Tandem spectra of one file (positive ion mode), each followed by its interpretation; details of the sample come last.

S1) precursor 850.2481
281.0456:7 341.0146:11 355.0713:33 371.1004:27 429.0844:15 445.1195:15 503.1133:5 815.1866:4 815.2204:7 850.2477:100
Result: Reads as siloxane background ion. Confidence 0.95. RT = 6.3 min

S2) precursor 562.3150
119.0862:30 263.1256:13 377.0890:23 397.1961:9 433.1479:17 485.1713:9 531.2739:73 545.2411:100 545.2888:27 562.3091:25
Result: Neutral losses: NH3 to 545.2888, CH5N to 531.2739. Small ions: 119.0862 C9H11+. No formula scored well. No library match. RT = 2.6 min

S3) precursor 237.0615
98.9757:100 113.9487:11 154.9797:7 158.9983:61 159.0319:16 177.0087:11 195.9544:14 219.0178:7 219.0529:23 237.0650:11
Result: Reads as metal adduct ion. Confidence 0.56. RT = 3.7 min

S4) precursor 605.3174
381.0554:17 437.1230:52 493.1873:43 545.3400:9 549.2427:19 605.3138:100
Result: Tentative composition C33H51O6P2+. Another ion of the same compound would help confirm this. RT = 5.2 min

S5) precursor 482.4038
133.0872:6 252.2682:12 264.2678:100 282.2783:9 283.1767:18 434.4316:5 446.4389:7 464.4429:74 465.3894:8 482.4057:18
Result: Tentative composition C25H56NO7+. This spectrum alone may not be enough to confirm it. Confidence 0.62. RT = 5.5 min.
Peak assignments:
  482.4057: precursor
  283.1767: C12H27O7+
  264.2678: C18H34N+
  252.2682: C17H34N+

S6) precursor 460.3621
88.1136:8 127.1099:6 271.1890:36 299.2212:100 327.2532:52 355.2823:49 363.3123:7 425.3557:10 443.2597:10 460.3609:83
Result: No formula scored well. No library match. RT = 6.1 min

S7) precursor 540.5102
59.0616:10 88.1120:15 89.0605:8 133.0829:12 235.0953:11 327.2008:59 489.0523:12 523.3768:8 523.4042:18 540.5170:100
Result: Small ions: 89.0605 C4H9O2+, 88.1120 C5H14N+. No formula scored well. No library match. RT = 5.5 min

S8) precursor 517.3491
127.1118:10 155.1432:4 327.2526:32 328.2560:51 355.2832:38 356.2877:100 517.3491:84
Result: The ion is C26H54KO7+. Another ion of the same compound would help confirm this. RT = 2.5 min

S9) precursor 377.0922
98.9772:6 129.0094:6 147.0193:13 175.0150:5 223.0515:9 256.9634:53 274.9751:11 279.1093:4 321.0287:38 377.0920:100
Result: Probably not a sample metabolite as such: iron adduct ion, FeC17H23NO5+. Confidence 0.82. RT = 2.1 min

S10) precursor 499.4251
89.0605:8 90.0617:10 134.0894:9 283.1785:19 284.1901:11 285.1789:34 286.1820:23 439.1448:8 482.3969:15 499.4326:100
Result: Small ions: 89.0605 C4H9O2+. Often a marker: 89.0605 (polyethylene glycol unit); isomers are possible. No formula scored well. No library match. RT = 2.5 min

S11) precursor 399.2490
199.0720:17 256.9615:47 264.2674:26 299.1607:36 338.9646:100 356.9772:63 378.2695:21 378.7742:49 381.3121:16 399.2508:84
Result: Tentative composition C18H40O7P+. Some main peaks are unassigned, so the spectrum may be mixed. RT = 6.1 min

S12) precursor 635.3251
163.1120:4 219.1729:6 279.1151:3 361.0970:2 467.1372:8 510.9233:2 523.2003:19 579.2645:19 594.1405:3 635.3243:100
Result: Neutral losses: C4H8 to 579.2645. No formula scored well. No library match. RT = 3.8 min

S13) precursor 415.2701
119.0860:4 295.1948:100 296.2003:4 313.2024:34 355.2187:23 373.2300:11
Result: Ranked ion formulas (unconfirmed): C23H35N4O3+, score 0.17. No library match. RT = 2.3 min

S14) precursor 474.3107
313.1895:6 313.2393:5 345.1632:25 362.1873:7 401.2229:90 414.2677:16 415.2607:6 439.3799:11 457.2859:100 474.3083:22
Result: Neutral losses: NH3 to 457.2859. Ranked ion formulas (unconfirmed): C30H40N3O2+, score 0.81. Under C30H40N3O2+: fragments: 457.2859 C30H37N2O2+, 401.2229 C26H29N2O2+, 362.1873 C22H24N3O2+, 313.1895 C19H25N2O2+. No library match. RT = 3.8 min

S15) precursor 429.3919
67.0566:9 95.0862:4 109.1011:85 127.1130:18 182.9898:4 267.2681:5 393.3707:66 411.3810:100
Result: Neutral losses: H2O to 411.3810, 2 H2O to 393.3707. Small ions: 109.1011 C8H13+. No formula scored well. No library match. RT = 4.6 min

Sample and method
Sample origin: Homo sapiens
Study design: Human vitreous was collected during surgery from patients with different eye diseases and profiled for amino acids and lipids. The design compares diagnosis groups: epiretinal membrane, proliferative diabetic retinopathy and retinal detachment. No treatments were applied.
Method: positive mode
Material: vitreous body
Clinical group: epiretinal membrane
Study: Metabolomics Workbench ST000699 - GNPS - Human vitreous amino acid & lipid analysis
